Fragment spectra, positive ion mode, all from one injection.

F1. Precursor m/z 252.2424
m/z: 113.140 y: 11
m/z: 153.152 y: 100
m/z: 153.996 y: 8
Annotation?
Ion formula C15H30N3+; adduct and structure open. This scan alone may not settle the call. Elutes at 82.8 min.

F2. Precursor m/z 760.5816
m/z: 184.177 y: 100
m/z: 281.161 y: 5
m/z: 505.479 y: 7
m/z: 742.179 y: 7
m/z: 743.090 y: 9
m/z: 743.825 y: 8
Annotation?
Ion formula C42H83NO8P+; adduct and structure open. Much of the strong signal is not assigned to this ion. Elutes at 82.8 min.

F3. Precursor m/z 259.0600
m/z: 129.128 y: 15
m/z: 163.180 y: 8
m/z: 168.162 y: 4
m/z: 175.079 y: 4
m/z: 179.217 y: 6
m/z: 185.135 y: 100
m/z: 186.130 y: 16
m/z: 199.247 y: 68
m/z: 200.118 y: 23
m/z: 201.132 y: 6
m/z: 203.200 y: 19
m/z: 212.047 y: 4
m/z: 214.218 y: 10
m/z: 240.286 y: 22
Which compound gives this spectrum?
Tentative composition C14H11O5+. This scan alone may not settle the call. Much of the strong signal is not assigned to this ion. Elutes at 82.8 min.

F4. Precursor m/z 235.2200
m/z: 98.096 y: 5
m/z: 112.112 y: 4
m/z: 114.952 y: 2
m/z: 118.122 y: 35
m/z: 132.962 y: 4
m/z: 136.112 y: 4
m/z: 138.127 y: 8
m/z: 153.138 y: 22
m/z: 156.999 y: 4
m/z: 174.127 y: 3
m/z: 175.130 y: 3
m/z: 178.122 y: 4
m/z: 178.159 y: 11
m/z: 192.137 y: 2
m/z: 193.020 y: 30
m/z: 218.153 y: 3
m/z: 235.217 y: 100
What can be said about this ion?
No confident match or formula. Elutes at 82.9 min.

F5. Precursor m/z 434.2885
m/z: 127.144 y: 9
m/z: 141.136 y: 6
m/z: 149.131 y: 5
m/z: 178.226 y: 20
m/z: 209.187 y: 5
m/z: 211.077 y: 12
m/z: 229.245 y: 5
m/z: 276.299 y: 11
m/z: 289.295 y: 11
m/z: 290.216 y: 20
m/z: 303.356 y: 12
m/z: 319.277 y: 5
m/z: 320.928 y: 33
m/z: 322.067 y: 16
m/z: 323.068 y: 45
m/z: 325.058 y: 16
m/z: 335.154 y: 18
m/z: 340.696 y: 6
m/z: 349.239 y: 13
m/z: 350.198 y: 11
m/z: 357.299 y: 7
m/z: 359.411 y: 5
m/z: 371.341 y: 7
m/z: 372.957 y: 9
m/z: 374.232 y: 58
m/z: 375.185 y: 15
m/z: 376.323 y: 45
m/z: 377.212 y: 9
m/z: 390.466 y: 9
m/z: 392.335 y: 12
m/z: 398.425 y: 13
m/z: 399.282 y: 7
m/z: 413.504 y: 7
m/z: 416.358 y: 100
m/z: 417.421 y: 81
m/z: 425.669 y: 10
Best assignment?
Tentative composition C25H40NO5+. Much of the strong signal is not assigned to this ion. Elutes at 82.9 min.

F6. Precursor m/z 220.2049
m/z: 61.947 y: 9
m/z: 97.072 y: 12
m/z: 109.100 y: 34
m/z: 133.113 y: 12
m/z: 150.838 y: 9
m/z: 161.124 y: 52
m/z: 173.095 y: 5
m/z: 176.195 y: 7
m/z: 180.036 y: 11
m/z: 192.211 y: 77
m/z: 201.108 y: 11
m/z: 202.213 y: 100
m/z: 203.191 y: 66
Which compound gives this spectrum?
Tentative composition C15H26N+. This scan alone may not settle the call. Much of the strong signal is not assigned to this ion. Elutes at 82.9 min.

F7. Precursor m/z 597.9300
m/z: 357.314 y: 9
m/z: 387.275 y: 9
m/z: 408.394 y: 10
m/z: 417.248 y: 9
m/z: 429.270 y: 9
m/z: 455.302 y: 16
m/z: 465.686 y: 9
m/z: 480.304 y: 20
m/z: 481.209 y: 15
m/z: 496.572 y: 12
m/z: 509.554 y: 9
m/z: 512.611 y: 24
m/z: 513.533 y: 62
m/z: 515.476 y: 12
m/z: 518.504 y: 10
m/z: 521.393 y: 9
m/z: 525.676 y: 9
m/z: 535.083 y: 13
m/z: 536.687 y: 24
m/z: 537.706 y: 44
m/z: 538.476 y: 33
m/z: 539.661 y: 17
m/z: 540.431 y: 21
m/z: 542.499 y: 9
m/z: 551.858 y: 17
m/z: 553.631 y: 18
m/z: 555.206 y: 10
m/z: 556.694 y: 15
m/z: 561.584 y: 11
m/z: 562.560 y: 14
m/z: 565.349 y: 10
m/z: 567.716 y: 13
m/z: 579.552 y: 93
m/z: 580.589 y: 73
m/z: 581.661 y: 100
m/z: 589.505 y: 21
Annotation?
Likely inorganic or metal-containing ion. (p = 0.65). Elutes at 83.0 min.

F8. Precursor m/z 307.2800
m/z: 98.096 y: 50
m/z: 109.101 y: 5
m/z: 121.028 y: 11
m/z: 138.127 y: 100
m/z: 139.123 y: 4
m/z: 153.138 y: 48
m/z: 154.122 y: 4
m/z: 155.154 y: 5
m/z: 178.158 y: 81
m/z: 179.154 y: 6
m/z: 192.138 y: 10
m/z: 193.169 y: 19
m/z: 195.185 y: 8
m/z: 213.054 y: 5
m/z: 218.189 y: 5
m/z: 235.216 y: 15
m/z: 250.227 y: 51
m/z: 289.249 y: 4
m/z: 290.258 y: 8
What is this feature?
By mass alone: 98.096 C6H12N+. Elutes at 83.1 min.

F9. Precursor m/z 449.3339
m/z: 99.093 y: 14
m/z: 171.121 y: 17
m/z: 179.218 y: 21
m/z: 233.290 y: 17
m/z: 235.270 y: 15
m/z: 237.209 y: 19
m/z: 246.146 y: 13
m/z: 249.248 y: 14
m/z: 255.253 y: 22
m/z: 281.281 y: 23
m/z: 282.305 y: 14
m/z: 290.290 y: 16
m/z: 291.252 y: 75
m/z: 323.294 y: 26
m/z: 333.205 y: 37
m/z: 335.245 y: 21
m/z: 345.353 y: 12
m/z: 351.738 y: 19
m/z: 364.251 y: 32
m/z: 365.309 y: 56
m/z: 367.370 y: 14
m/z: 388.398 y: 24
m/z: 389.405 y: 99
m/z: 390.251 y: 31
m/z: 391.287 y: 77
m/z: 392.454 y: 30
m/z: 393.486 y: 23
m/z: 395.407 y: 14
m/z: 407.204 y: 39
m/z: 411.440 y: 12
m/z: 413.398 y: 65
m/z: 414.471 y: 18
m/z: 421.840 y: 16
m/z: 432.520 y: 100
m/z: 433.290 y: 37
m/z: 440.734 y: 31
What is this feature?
Tentative composition C26H45N2O4+. This scan alone may not settle the call. Elutes at 83.1 min.

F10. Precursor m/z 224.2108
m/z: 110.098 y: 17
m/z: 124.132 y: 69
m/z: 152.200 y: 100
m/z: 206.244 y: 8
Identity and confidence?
Ion formula C13H26N3+; adduct and structure open. This scan alone may not settle the call. Much of the strong signal is not assigned to this ion. Elutes at 83.2 min.

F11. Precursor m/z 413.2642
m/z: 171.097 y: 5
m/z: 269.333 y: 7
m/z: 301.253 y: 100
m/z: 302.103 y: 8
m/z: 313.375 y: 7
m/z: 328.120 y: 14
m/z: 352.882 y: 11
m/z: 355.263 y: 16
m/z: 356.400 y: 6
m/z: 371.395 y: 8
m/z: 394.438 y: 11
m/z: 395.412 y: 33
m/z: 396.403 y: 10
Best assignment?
Tentative composition C24H38NaO4+. (p = 0.68). Elutes at 83.4 min.
Chance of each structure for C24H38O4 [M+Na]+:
  0.26 3a,7k-chenodeoxy-cholic-acid, CC(CCC(=O)O)C1CCC2C3C(=O)CC4CC(O)CCC4(C)C3CCC12C
  0.07 12-Ketolithocholic acid, CC(CCC(=O)O)C1CCC2C3CCC4CC(O)CCC4(C)C3CC(=O)C12C
  0.04 12alpha-hydroxy-3-oxo-5beta-cholan-24-oate, CC(CCC(=O)O)C1CCC2C3CCC4CC(=O)CCC4(C)C3CC(O)C12C
  0.63 other
Peaks:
  301.253 = C21H33O+
  355.263 = C24H35O2+ (H3NaO2 lost)

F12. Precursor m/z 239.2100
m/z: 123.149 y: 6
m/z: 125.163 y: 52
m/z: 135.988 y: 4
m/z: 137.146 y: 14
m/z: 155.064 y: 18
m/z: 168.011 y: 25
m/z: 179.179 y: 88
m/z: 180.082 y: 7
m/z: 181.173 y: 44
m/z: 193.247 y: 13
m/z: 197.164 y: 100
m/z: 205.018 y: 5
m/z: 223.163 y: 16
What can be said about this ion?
Ion formula C14H27N2O+; adduct and structure open. This scan alone may not settle the call. (p = 0.93). Elutes at 83.5 min.
Peaks:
  179.179 = C13H23+ (CH4N2O lost)
  197.164 = C11H21N2O+ (C3H6 lost)

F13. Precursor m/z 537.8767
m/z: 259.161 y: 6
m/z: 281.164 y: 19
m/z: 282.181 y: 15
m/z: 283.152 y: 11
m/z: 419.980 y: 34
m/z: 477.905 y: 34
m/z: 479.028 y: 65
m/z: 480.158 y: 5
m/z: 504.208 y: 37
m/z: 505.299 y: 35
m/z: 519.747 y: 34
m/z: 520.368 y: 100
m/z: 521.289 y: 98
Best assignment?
Likely inorganic or metal-containing ion. This scan alone may not settle the call. (p = 0.78). Elutes at 83.5 min.

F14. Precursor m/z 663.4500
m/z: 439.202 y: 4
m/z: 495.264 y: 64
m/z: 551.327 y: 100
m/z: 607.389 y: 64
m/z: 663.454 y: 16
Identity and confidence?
Likely Tris(2,4-di-tert-butylphenyl)phosphate, CC(C)(C)c1ccc(OP(=O)(Oc2ccc(C(C)(C)C)cc2C(C)(C)C)Oc2ccc(C(C)(C)C)cc2C(C)(C)C)c(C(C)(C)C)c1 (C42H63O4P, [M+H]+). Likely class: Organic phosphoric acids and derivatives. (p = 0.80). Elutes at 83.5 min.
Chance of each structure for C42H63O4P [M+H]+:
  0.80 Tris(2,4-di-tert-butylphenyl)phosphate, CC(C)(C)c1ccc(OP(=O)(Oc2ccc(C(C)(C)C)cc2C(C)(C)C)Oc2ccc(C(C)(C)C)cc2C(C)(C)C)c(C(C)(C)C)c1
  0.04 tris(3,5-ditert-butylphenyl) phosphate, CC(C)(C)c1cc(OP(=O)(Oc2cc(C(C)(C)C)cc(C(C)(C)C)c2)Oc2cc(C(C)(C)C)cc(C(C)(C)C)c2)cc(C(C)(C)C)c1
  0.16 other
Peaks:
  439.202 = C26H32O4P+
  495.264 = C30H40O4P+
  551.327 = C34H48O4P+
  607.389 = C38H56O4P+ (C4H8 lost)
  663.454 = precursor

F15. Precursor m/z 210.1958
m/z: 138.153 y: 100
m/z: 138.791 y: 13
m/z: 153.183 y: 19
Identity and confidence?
Ion formula C12H24N3+; adduct and structure open. This scan alone may not settle the call. Much of the strong signal is not assigned to this ion. Elutes at 83.6 min.

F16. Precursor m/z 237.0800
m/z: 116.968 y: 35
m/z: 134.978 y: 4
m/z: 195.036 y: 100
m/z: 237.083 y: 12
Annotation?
Likely calcium adduct ion: CaC8H21O3S+. (p = 0.93). Elutes at 83.7 min.

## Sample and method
Source: Homo sapiens
Instrument: LTQ Orbitrap Velos
Study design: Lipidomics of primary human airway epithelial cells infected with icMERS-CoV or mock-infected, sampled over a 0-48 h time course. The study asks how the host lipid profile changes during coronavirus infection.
Treatment: icMERS-CoV infection
Material: primary human airway epithelial cells
Method: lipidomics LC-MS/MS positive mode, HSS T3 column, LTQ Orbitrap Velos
Time: 36 h
Project: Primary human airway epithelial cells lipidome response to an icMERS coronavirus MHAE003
